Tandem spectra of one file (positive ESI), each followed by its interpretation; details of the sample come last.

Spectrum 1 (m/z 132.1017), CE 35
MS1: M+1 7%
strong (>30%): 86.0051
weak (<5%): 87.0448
The ion is C6H14NO2+. A better scan would help confirm this. Some main peaks are unassigned, so the spectrum may be mixed. RT 12.2 min.

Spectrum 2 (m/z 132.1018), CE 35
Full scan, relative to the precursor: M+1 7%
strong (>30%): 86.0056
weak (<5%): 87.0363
The ion is C6H14NO2+. A better scan would help confirm this. Some main peaks are unassigned, so the spectrum may be mixed. RT 12.0 min.

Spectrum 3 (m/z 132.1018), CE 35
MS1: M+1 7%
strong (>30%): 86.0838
Tentative composition C6H14NO2+. A better scan would help confirm this. Some main peaks are unassigned, so the spectrum may be mixed. RT 12.1 min.

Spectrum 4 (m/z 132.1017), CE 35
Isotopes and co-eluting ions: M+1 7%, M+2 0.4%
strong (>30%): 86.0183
Tentative composition C6H14NO2+. Some main peaks are unassigned, so the spectrum may be mixed. RT 12.0 min.

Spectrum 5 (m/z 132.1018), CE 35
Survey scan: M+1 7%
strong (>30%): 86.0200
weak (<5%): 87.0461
Tentative composition C6H14NO2+. A better scan would help confirm this. Some main peaks are unassigned, so the spectrum may be mixed. RT 12.0 min.

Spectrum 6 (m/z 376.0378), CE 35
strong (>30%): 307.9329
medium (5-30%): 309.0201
Tentative composition C15H17Cl3N3O2+. Some main peaks are unassigned, so the spectrum may be mixed. RT 12.1 min.

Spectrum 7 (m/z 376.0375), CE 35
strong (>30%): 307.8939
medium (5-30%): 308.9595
Tentative composition C15H17Cl3N3O2+. Some main peaks are unassigned, so the spectrum may be mixed. RT 12.0 min.

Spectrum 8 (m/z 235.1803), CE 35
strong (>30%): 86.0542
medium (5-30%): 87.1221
Tentative composition C14H23N2O+. Some main peaks are unassigned, so the spectrum may be mixed. RT 12.1 min.

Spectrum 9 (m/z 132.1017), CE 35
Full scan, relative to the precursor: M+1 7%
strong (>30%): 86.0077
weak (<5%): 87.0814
The ion is C6H14NO2+. A better scan would help confirm this. Some main peaks are unassigned, so the spectrum may be mixed. RT 12.2 min.

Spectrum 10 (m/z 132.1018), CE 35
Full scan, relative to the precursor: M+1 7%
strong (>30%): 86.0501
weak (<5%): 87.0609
Tentative composition C6H14NO2+. A better scan would help confirm this. Some main peaks are unassigned, so the spectrum may be mixed. RT 12.0 min.

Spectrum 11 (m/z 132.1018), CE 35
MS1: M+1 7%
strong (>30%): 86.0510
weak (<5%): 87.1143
Tentative composition C6H14NO2+. Some main peaks are unassigned, so the spectrum may be mixed. RT 12.1 min.

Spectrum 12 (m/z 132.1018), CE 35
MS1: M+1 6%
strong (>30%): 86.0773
Tentative composition C6H14NO2+. A better scan would help confirm this. Some main peaks are unassigned, so the spectrum may be mixed. RT 11.9 min.

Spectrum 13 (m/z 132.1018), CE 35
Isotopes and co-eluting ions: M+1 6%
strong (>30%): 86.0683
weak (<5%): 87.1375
The ion is C6H14NO2+. A better scan would help confirm this. Some main peaks are unassigned, so the spectrum may be mixed. RT 11.9 min.

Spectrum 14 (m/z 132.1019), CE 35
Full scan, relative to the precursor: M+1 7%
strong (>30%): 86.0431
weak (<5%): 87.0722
The ion is C6H14NO2+. Some main peaks are unassigned, so the spectrum may be mixed. RT 12.1 min.

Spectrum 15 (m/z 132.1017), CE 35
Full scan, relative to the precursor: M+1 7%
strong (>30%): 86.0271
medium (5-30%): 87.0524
The ion is C6H14NO2+. A better scan would help confirm this. Some main peaks are unassigned, so the spectrum may be mixed. RT 12.3 min.

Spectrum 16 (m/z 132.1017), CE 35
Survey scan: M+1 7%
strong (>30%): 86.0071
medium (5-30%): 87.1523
The ion is C6H14NO2+. A better scan would help confirm this. Some main peaks are unassigned, so the spectrum may be mixed. RT 12.2 min.

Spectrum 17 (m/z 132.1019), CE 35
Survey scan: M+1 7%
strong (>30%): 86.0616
The ion is C6H14NO2+. A better scan would help confirm this. RT 12.1 min.
Peaks: 86.0616 C4H8NO+ (C2H6O lost)

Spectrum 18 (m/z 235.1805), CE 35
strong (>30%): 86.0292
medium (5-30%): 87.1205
Tentative composition C14H23N2O+. Some main peaks are unassigned, so the spectrum may be mixed. RT 12.2 min.

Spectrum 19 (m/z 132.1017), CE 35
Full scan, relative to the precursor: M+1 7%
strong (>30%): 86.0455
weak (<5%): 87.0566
The ion is C6H14NO2+. A better scan would help confirm this. Some main peaks are unassigned, so the spectrum may be mixed. RT 12.3 min.

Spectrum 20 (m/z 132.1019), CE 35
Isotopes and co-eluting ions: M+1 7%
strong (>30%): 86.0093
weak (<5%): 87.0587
The ion is C6H14NO2+. Some main peaks are unassigned, so the spectrum may be mixed. RT 12.2 min.

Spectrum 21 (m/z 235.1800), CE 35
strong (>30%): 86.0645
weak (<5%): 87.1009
Tentative composition C14H23N2O+. Some main peaks are unassigned, so the spectrum may be mixed. RT 12.2 min.

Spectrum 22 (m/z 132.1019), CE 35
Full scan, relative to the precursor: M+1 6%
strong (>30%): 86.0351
Tentative composition C6H14NO2+. A better scan would help confirm this. RT 11.9 min.

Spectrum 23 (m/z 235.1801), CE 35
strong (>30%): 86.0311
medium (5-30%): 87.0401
Tentative composition C14H23N2O+. Some main peaks are unassigned, so the spectrum may be mixed. RT 12.1 min.

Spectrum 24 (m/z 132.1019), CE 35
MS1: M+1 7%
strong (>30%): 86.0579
Tentative composition C6H14NO2+. Some main peaks are unassigned, so the spectrum may be mixed. RT 11.9 min.

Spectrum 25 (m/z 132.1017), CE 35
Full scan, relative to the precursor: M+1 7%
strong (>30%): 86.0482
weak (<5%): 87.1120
Tentative composition C6H14NO2+. Some main peaks are unassigned, so the spectrum may be mixed. RT 12.2 min.

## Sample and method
Study organism: Cucurbita maxima
Mass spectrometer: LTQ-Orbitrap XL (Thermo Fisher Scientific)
Run details: isolate: KDRI2022_SE67_CM0001; treatment: boiled; tissue: fruit; organism: Cucurbita maxima
Dataset: LC-MS analysis of boiled squash
